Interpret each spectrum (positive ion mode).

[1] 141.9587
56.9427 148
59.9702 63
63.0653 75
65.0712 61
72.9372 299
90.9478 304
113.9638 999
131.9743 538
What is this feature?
Likely inorganic or metal-containing ion. RT 10.7 min. CE 30.

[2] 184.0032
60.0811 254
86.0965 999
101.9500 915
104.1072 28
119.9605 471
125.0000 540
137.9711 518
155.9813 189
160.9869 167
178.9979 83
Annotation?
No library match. Formula: undetermined. The spectrum may be mixed. RT 10.8 min. CE 30.

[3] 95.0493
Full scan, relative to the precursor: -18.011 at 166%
53.0389 44 C4H5+
57.0067 36
95.0492 999 C6H7O+ precursor
Annotation?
The ion is C6H7O+. A better scan would help confirm this. RT 10.8 min. CE 30.
Structure candidates for C6H6O [M+H]+, most likely first: Oxepine, C1=CC=COC=C1 (0.35); hexa-1,5-dien-3-yn-2-ol, C=CC#CC(=C)O (0.05); hex-3-en-5-ynal, C#CC=CCC=O (0.03); other (0.57)

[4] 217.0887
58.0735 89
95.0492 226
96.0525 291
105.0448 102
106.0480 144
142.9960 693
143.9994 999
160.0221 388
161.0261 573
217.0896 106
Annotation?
Reads as magnesium adduct ion (MgC4H16N3O4Na+). RT 10.8 min. CE 30.

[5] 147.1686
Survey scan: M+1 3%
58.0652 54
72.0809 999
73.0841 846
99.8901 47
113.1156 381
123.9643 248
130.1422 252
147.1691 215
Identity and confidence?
The ion is C7H20N3+. The selected precursor is its M+1 isotope peak. RT 10.7 min. CE 30.

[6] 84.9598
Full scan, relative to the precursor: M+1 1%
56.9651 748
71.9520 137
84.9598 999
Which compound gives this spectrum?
Likely inorganic or metal-containing ion. RT 10.7 min. CE 30.

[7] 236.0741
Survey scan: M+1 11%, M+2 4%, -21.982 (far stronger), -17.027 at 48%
84.9595 75
97.9141 68
141.0003 313 C6H5O2S+
154.8881 75
167.9873 72
180.0596 70
218.0950 139
219.0478 999 C12H11O2S+
Best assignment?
Best ion formula, uncertain: C12H14NO2S+. RT 10.7 min. CE 30.

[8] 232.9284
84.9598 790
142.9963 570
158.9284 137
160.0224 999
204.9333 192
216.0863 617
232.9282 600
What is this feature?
Likely inorganic or metal-containing ion. A better scan would help confirm this. The spectrum may be mixed. RT 10.7 min. CE 30.

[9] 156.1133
78.1116 23
84.0809 137 C5H10N+
110.0712 202 C5H8N3+
111.0917 999 C6H11N2+
112.0757 23
156.1132 157 C7H14N3O+ precursor
Best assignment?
Ion C7H14N3O+, likely [M+H]+ of C7H13N3O; structure open. Likely class: Carboxylic acids and derivatives. RT 10.8 min. CE 30.

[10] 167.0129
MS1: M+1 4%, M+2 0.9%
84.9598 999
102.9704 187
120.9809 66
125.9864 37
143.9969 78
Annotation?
Likely inorganic or metal-containing ion. RT 10.7 min. CE 30.

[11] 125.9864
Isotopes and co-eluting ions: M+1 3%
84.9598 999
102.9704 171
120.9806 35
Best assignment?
Reads as calcium adduct ion (CaC3H4NO2+). RT 10.8 min. CE 30.

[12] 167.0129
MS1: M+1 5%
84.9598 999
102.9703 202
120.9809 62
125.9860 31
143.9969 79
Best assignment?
Likely inorganic or metal-containing ion. RT 10.8 min. CE 30.

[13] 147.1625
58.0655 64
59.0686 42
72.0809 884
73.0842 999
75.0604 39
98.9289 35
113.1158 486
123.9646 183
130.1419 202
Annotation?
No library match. Formula: undetermined. Small ions: 72.0809 C4H10N+, 58.0655 C3H8N+. The spectrum may be mixed. RT 10.7 min. CE 30.

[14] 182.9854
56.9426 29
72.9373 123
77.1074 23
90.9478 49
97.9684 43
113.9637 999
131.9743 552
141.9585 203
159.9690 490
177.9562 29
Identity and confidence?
Likely inorganic or metal-containing ion. RT 10.8 min. CE 30.

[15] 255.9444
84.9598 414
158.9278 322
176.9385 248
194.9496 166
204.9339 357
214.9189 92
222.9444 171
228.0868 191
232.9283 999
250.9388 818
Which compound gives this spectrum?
Likely inorganic or metal-containing ion. RT 10.8 min. CE 30.

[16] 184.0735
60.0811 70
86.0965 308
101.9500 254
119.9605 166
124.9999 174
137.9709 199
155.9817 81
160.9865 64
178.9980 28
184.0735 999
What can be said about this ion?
Phosphocholine, C[N+](C)(C)CCOP(=O)([O-])O; C5H15NO4P, [M]+. No standard was run. RT 10.8 min. CE 30.

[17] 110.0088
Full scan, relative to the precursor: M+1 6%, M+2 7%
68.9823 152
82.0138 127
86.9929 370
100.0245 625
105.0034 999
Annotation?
Reads as magnesium adduct ion (MgC3H4NO2+). RT 10.7 min. CE 30.

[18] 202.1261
58.0656 21 C3H8N+
65.0057 98 CH5OS+
79.0542 25 C6H7+
82.0650 36 C5H8N+ (piece *CCCCC#N)
93.0697 186 C7H9+
95.0859 25 C7H11+
96.0807 71 C6H10N+ (piece *CCCCCC#N)
121.1015 60 C9H13+
138.1279 449 C9H16N+ (piece *CCCCCCCCC#N)
202.1261 999 C10H20NOS+ precursor
Which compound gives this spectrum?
Likely 9-methanesulfinylnonanenitrile, C[S+]([O-])CCCCCCCCC#N (C10H19NOS, [M+H]+). RT 10.7 min. CE 30.
Structure candidates for C10H19NOS [M+H]+, most likely first: 9-methanesulfinylnonanenitrile, C[S+]([O-])CCCCCCCCC#N (0.77); other (0.23)

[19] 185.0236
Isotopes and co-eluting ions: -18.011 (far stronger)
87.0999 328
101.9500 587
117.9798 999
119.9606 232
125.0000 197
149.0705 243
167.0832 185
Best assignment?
Likely inorganic or metal-containing ion. RT 10.8 min. CE 30.

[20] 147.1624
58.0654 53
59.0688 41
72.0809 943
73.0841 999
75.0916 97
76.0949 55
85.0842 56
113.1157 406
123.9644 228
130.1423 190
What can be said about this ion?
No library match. Formula: undetermined. Small ions: 72.0809 C4H10N+, 58.0654 C3H8N+. The spectrum may be mixed. RT 10.8 min. CE 30.

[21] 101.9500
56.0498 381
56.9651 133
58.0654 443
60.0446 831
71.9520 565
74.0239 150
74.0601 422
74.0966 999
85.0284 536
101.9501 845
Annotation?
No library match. Formula: undetermined. The spectrum may be mixed. RT 10.8 min. CE 30.

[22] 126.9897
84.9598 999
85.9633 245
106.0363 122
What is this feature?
Likely inorganic or metal-containing ion. A better scan would help confirm this. RT 10.7 min. CE 30.

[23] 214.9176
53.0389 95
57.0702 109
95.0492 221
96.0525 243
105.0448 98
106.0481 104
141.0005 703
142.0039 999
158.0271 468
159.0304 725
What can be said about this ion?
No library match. Formula: undetermined. The spectrum may be mixed. RT 10.8 min. CE 30.

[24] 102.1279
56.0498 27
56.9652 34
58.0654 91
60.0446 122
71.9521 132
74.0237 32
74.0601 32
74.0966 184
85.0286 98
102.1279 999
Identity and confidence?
[M+H]+ of C6H15N; best candidate, uncertain: Triethylamine, CCN(CC)CC. The spectrum may be mixed. RT 10.7 min. CE 30.

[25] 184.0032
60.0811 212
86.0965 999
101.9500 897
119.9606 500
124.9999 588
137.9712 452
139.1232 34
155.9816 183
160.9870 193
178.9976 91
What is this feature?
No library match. Formula: undetermined. The spectrum may be mixed. RT 10.7 min. CE 30.

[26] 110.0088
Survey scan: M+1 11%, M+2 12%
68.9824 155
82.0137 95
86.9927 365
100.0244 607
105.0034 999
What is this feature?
Reads as magnesium adduct ion (MgC3H4NO2+). RT 10.8 min. CE 30.

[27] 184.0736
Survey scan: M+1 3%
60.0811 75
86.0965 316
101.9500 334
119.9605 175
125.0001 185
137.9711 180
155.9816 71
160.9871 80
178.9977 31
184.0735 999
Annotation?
The ion is C5H15NO4P+. RT 10.7 min. CE 30.

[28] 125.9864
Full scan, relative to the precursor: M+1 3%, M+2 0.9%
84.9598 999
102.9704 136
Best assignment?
Reads as calcium adduct ion (CaC3H4NO2+). RT 10.7 min. CE 30.

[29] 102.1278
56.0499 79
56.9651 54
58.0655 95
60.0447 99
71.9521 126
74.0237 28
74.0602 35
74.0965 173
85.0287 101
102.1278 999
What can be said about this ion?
[M+H]+ of C6H15N; best candidate, uncertain: Triethylamine, CCN(CC)CC. The spectrum may be mixed. RT 10.8 min. CE 30.

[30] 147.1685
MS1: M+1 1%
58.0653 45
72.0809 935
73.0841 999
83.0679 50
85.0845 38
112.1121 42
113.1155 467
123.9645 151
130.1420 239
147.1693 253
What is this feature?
The ion is C7H20N3+. The selected precursor is its M+1 isotope peak. RT 10.8 min. CE 30.

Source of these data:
Organism: Arabidopsis thaliana
Mass spectrometer: Thermo Q Exactive HF hybrid Orbitrap
Run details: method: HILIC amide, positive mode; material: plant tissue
Title: Arabidopsis Nit1 knockout metabolomics
